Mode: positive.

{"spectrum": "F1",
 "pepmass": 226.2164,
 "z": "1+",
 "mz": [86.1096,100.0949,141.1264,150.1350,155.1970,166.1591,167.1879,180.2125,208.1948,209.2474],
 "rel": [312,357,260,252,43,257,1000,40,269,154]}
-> Tentative composition C14H28NO+. A better scan would help confirm this. Some main peaks are unassigned, so the spectrum may be mixed. Observed at 4447 s.

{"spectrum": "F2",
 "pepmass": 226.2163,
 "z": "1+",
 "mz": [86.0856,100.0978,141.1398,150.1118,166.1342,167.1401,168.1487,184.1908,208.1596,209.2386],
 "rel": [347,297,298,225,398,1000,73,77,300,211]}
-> Not annotated. Observed at 4518 s.

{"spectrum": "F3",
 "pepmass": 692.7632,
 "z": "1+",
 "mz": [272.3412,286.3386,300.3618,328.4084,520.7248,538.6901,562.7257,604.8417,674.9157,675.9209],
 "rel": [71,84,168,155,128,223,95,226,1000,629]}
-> Reads as inorganic or metal-containing ion. Observed at 4470 s.

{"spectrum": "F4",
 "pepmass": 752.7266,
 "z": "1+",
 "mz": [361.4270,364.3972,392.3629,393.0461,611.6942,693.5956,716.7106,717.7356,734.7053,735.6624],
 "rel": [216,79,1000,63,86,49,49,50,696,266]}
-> Tentatively the lipid CE 24:1 (C51H90O2, [M+NH4]+). Observed at 4496 s.

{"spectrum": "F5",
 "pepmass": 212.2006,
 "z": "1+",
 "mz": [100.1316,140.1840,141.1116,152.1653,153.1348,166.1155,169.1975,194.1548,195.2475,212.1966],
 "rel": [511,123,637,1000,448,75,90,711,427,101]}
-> Tentative composition C13H26NO+. A better scan would help confirm this. Some main peaks are unassigned, so the spectrum may be mixed. Observed at 4473 s.

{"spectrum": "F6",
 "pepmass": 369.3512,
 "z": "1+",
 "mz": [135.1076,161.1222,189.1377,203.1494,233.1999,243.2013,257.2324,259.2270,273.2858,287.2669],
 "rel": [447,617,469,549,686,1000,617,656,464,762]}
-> Ion formula C27H45+; adduct and structure open. A better scan would help confirm this. Some main peaks are unassigned, so the spectrum may be mixed. Observed at 4489 s.

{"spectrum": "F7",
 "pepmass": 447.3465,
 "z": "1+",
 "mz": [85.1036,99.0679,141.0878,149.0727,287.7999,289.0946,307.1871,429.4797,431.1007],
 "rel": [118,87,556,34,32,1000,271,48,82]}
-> Tentative composition C28H47O4+. A better scan would help confirm this. Some main peaks are unassigned, so the spectrum may be mixed. Observed at 4537 s.

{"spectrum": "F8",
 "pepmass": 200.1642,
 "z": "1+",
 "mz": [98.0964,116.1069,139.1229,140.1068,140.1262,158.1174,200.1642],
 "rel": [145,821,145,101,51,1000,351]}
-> C11H22NO2+; most likely C11H21NO2 as [M+H]+. No structure assigned. Observed at 4496 s.
Peak assignments: 200.1642 = C11H22NO2+ (precursor); 158.1174 = C8H16NO2+; 140.1068 = C8H14NO+; 116.1069 = C6H14NO+; 98.0964 = C6H12N+

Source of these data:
Organism: Homo sapiens
MS platform: LTQ Orbitrap Velos
Study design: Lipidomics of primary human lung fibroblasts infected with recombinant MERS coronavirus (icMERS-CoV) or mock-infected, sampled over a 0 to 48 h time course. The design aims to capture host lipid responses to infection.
Preparation in this study: MPLEx chloroform/methanol extraction of cells, lipid (organic) phase dried; LC-MS/MS lipidomics in positive mode on a C18 HSS T3 column, LTQ Orbitrap Velos.
This injection: method: lipidomics LC-MS/MS, HSST3 column, positive mode; material: primary lung fibroblasts; treatment: mock infection (control); time: 24 h
Title: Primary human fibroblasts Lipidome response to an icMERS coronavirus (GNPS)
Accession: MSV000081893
